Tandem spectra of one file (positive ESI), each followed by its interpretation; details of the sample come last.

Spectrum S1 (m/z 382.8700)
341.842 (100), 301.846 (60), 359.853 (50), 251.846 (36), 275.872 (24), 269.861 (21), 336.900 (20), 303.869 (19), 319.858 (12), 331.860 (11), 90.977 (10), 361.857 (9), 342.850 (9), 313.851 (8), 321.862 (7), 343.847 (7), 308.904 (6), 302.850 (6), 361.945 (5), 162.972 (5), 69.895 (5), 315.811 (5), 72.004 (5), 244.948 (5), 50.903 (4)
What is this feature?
Reads as inorganic or metal-containing ion. (p = 0.80). It comes off at 51 s.

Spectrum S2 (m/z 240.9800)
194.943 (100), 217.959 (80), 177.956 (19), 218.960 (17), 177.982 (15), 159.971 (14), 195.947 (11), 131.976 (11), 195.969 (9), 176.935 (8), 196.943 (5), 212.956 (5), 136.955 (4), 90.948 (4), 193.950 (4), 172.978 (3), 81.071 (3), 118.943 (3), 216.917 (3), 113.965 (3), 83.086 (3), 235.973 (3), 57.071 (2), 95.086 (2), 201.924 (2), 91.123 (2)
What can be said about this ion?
Reads as inorganic or metal-containing ion. (p = 0.80). It comes off at 74 s.

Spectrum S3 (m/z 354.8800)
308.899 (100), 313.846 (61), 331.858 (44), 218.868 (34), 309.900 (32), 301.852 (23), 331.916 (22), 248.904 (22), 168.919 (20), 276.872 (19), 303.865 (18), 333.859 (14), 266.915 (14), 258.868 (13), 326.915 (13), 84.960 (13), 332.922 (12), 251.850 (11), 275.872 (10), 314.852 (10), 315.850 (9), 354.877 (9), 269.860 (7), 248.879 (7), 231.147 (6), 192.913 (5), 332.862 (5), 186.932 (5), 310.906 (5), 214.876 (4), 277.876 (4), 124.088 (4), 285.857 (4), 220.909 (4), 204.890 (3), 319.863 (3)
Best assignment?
Reads as inorganic or metal-containing ion. (p = 0.80). It comes off at 50 s.

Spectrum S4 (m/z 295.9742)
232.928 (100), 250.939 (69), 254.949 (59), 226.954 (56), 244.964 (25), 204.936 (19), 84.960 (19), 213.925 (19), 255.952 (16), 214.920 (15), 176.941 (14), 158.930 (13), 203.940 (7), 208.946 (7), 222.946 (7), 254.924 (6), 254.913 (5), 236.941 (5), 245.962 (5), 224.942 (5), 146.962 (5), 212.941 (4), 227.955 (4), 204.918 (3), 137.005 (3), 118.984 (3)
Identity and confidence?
Reads as inorganic or metal-containing ion. (p = 0.80). It comes off at 222 s.

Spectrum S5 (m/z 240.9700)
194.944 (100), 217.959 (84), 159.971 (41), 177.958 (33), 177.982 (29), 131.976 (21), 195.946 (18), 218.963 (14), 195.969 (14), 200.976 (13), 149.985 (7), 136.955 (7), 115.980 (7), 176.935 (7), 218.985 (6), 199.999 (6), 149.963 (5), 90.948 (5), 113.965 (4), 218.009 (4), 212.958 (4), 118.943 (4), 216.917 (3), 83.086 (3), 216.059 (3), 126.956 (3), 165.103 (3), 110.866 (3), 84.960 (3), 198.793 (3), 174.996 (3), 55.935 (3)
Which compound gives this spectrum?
Reads as inorganic or metal-containing ion. (p = 0.80). It comes off at 63 s.

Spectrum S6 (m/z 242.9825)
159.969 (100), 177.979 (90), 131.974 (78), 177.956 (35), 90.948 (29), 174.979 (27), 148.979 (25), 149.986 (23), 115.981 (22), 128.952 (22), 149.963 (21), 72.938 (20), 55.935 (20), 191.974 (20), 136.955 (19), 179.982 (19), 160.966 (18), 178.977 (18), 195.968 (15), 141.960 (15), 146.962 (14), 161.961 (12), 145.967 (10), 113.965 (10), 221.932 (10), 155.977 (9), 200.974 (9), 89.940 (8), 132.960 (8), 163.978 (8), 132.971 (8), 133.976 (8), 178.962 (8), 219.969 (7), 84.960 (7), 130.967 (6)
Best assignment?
Reads as inorganic or metal-containing ion. (p = 0.80). It comes off at 55 s.

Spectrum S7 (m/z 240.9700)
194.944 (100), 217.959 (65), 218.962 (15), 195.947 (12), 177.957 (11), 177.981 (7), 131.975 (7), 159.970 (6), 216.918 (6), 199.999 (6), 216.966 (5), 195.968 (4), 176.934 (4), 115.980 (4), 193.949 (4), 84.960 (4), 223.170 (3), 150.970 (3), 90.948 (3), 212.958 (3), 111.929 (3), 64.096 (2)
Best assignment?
Reads as inorganic or metal-containing ion. (p = 0.80). It comes off at 104 s.

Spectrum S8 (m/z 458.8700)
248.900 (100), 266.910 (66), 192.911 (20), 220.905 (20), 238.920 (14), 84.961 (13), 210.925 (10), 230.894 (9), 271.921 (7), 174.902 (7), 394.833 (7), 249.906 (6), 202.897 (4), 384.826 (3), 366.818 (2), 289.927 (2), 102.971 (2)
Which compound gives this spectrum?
Reads as inorganic or metal-containing ion. (p = 0.80). It comes off at 51 s.

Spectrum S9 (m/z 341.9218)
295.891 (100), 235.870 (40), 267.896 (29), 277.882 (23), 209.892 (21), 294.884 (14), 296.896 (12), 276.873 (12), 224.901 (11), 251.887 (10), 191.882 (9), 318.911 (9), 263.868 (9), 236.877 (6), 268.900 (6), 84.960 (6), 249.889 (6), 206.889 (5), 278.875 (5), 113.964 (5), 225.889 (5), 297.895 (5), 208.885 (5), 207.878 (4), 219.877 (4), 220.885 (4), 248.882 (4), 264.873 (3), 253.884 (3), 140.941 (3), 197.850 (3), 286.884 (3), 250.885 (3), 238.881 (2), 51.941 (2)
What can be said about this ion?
Reads as inorganic or metal-containing ion. (p = 0.80). It comes off at 50 s.

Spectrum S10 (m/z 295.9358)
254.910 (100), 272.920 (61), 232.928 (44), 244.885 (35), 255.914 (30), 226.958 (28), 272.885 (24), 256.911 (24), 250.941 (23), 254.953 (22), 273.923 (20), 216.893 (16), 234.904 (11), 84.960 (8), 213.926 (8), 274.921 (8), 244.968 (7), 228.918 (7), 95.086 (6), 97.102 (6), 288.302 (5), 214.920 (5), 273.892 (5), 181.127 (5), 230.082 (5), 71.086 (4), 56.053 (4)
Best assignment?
Reads as inorganic or metal-containing ion. (p = 0.80). It comes off at 83 s.

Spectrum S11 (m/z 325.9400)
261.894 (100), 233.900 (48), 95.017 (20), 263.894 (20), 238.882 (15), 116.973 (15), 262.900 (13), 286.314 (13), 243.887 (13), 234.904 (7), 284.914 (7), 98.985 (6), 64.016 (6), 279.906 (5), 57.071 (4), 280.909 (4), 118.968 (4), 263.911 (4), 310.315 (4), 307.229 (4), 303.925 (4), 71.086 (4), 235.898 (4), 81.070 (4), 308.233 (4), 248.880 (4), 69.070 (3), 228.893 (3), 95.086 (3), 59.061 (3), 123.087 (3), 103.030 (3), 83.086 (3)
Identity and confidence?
Reads as inorganic or metal-containing ion. (p = 0.80). It comes off at 308 s.

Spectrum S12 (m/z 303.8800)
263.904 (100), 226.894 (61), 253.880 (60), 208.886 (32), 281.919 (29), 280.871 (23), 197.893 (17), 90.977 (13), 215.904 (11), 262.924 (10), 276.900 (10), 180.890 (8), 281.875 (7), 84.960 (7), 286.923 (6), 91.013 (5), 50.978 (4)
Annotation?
Reads as inorganic or metal-containing ion. (p = 0.80). It comes off at 147 s.

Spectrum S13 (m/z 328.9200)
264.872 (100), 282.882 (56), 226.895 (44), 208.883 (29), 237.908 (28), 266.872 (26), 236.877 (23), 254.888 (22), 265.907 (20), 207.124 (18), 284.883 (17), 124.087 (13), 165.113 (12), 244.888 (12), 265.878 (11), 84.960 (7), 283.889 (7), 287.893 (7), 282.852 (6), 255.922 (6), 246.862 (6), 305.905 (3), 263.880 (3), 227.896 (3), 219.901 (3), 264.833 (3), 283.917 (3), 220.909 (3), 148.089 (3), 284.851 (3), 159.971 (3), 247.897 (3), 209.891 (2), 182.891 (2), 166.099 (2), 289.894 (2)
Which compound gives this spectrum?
Reads as inorganic or metal-containing ion. (p = 0.80). It comes off at 45 s.

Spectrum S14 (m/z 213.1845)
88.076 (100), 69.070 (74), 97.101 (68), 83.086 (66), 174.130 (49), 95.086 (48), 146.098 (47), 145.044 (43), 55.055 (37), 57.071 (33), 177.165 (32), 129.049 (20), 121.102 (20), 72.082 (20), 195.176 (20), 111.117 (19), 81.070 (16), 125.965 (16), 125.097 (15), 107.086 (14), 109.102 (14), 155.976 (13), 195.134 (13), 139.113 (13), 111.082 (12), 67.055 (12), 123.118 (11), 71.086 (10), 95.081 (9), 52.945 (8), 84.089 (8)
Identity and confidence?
Composition C13H25O2+; not identified further. (p = 0.99). It comes off at 312 s.
Peak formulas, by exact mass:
- 195.176 C13H23O+ (H2O lost)
- 177.165 C13H21+ (2 H2O lost)
- 139.113 C9H15O+ (C4H10O lost)
- 125.097 C8H13O+ (C5H12O lost)
- 123.118 C9H15+ (C4H10O2 lost)
- 111.117 C8H15+ (C5H10O2 lost)
- 111.082 C7H11O+ (C6H14O lost)
- 109.102 C8H13+ (C5H12O2 lost)
- 107.086 C8H11+ (C5H14O2 lost)
- 97.101 C7H13+ (C6H12O2 lost)
- 95.086 C7H11+ (C6H14O2 lost)
- 83.086 C6H11+ (C7H14O2 lost)
- 81.070 C6H9+ (C7H16O2 lost)
- 71.086 C5H11+ (C8H14O2 lost)
- 69.070 C5H9+ (C8H16O2 lost)
- 67.055 C5H7+ (C8H18O2 lost)
- 57.071 C4H9+ (C9H16O2 lost)
- 55.055 C4H7+ (C9H18O2 lost)

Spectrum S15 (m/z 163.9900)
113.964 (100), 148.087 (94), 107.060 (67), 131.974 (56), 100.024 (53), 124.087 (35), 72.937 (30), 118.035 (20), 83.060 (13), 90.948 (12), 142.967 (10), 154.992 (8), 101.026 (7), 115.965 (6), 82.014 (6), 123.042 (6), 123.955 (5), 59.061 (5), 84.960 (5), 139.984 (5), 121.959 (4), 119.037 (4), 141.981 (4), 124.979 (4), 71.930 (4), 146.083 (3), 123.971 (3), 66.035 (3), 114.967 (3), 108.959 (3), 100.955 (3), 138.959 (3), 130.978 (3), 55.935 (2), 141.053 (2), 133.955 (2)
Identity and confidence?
Reads as inorganic or metal-containing ion. (p = 0.80). It comes off at 45 s.

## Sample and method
MS platform: Q Exactive
Preparation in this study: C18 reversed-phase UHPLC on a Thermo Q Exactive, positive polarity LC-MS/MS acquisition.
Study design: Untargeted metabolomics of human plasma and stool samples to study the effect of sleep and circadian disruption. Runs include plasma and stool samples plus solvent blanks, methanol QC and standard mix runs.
Method: C18 RP-UHPLC, positive mode, Q Exactive
Run type: pooled QC
Data set: ONR HumanStudy
Tags: Sleep
